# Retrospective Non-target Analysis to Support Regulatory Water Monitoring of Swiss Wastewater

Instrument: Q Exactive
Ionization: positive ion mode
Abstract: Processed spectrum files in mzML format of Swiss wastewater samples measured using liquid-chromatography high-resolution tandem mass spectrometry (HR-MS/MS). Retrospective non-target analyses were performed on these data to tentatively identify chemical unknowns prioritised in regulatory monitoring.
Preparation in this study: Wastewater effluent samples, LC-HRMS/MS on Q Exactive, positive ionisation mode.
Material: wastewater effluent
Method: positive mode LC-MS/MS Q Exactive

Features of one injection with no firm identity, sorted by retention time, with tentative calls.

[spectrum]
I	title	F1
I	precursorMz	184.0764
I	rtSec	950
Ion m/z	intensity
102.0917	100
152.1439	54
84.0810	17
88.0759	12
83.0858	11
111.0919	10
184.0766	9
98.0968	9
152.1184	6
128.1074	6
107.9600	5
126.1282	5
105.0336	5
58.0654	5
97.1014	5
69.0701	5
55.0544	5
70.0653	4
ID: By mass alone: 111.0919 C6H11N2+, 105.0336 C7H5O+, 88.0759 C4H10NO+.

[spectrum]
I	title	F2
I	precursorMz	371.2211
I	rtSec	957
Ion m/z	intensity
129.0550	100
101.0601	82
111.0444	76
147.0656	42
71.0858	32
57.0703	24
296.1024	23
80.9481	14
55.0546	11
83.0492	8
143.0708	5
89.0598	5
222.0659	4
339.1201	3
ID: By mass alone: 147.0656 C6H11O4+, 143.0708 C7H11O3+, 129.0550 C6H9O3+, 111.0444 C6H7O2+, 101.0601 C5H9O2+, 83.0492 C5H7O+, 71.0858 C5H11+, 57.0703 C4H9+, 55.0546 C4H7+. Tentative formulas, best first: C16H36O7P+, score 0.10.

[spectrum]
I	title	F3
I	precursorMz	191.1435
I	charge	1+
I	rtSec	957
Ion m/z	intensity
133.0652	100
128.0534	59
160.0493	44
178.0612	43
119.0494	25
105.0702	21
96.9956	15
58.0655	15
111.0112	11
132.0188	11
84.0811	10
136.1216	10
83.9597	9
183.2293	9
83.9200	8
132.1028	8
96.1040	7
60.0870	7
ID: By mass alone: 105.0702 C8H9+.

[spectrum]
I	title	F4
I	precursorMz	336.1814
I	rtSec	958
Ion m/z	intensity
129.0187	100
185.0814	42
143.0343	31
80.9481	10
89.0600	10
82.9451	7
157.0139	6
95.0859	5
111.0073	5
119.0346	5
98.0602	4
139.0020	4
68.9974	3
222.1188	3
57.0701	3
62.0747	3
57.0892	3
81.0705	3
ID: Tentative composition C18H26NO5+. This spectrum alone may not be enough to confirm it. Estimated probability 0.65.
Fragment ions: 185.0814 C9H13O4+; 157.0139 C6H5O5+; 143.0343 C6H7O4+; 129.0187 C5H5O4+; 119.0346 C4H7O4+; 111.0073 C5H3O3+; 98.0602 C5H8NO+; 95.0859 C7H11+

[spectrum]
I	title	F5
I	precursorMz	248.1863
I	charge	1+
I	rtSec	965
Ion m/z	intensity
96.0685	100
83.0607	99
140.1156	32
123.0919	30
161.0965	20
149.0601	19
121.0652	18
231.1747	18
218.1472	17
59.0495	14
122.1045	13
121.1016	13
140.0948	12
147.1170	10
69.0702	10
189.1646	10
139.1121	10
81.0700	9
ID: By mass alone: 123.0919 C7H11N2+, 83.0607 C4H7N2+, 69.0702 C5H9+, 59.0495 C3H7O+.

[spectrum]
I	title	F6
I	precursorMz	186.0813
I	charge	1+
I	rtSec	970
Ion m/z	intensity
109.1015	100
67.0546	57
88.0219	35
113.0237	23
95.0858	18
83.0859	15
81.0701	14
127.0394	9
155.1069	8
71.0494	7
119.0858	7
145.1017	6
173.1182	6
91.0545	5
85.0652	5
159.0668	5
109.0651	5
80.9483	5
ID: By mass alone: 109.1015 C8H13+, 95.0858 C7H11+, 91.0545 C7H7+, 83.0859 C6H11+, 81.0701 C6H9+, 67.0546 C5H7+.

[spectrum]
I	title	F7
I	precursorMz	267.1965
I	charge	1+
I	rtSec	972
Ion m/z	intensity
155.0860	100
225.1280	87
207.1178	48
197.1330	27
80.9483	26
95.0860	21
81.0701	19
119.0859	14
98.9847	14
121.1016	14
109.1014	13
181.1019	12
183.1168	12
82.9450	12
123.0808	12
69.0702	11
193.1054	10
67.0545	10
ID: Tentative composition C16H27O3+. This scan alone may not settle the call. Some main peaks are unassigned, so the spectrum may be mixed.

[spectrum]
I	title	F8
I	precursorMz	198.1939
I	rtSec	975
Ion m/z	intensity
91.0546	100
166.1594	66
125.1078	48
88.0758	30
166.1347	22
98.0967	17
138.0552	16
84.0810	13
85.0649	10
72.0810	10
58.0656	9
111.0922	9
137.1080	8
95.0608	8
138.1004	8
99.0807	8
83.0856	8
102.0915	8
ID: Unassigned.

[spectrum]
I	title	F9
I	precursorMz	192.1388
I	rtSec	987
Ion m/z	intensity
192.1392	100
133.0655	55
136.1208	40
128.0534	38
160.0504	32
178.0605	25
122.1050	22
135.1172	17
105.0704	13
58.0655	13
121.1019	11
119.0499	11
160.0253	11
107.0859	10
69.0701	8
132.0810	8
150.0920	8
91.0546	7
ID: C12H18NO+; most likely C12H17NO as [M+H]+. No structure assigned.

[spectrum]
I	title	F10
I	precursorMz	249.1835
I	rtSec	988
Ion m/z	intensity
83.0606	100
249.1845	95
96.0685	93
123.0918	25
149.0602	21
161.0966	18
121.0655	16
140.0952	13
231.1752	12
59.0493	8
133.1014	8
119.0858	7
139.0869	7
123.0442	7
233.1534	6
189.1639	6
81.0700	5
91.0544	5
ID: By mass alone: 133.1014 C10H13+, 123.0442 C7H7O2+, 119.0858 C9H11+, 81.0700 C6H9+, 59.0493 C3H7O+.

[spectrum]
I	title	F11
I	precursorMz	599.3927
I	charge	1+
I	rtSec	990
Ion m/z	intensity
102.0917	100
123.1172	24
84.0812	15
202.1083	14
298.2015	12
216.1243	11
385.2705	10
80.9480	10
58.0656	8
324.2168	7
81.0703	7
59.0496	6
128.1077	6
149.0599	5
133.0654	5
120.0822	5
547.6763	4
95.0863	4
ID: By mass alone: 128.1077 C7H14NO+, 123.1172 C9H15+, 102.0917 C5H12NO+, 84.0812 C5H10N+, 81.0703 C6H9+, 59.0496 C3H7O+, 58.0656 C3H8N+. Tentative formulas, best first: C31H55N2O9+, score 0.09.

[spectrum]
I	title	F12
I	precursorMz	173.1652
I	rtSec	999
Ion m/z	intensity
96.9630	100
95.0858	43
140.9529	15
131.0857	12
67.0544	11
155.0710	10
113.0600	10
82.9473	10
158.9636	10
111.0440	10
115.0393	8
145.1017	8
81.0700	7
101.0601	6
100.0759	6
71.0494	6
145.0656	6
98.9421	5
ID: C9H21N2O+; most likely C9H20N2O as [M+H]+. No structure assigned.

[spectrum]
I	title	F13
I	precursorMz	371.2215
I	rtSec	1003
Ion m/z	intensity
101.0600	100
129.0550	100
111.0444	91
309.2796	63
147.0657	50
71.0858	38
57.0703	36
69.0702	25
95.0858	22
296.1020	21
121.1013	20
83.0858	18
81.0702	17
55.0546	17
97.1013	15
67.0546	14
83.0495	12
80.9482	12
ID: By mass alone: 147.0657 C6H11O4+, 129.0550 C6H9O3+, 121.1013 C9H13+, 111.0444 C6H7O2+, 101.0600 C5H9O2+, 97.1013 C7H13+, 95.0858 C7H11+, 83.0858 C6H11+, 83.0495 C5H7O+, 81.0702 C6H9+, 71.0858 C5H11+, 69.0702 C5H9+, 67.0546 C5H7+, 57.0703 C4H9+, 55.0546 C4H7+.

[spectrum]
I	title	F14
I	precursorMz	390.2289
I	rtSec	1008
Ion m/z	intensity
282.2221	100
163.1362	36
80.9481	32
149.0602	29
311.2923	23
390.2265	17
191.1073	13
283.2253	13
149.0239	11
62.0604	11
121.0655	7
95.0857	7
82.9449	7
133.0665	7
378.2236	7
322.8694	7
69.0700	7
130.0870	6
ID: By mass alone: 130.0870 C6H12NO2+, 121.0655 C8H9O+, 95.0857 C7H11+, 69.0700 C5H9+, 62.0604 C2H8NO+.

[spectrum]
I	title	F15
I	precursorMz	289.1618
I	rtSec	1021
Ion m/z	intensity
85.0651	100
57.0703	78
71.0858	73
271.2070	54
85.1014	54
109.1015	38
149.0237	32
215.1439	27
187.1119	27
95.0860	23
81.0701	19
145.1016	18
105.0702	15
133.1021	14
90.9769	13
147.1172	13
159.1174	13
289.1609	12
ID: By mass alone: 159.1174 C12H15+, 147.1172 C11H15+, 145.1016 C11H13+, 133.1021 C10H13+, 109.1015 C8H13+, 105.0702 C8H9+, 95.0860 C7H11+, 85.1014 C6H13+, 85.0651 C5H9O+, 81.0701 C6H9+, 71.0858 C5H11+, 57.0703 C4H9+.
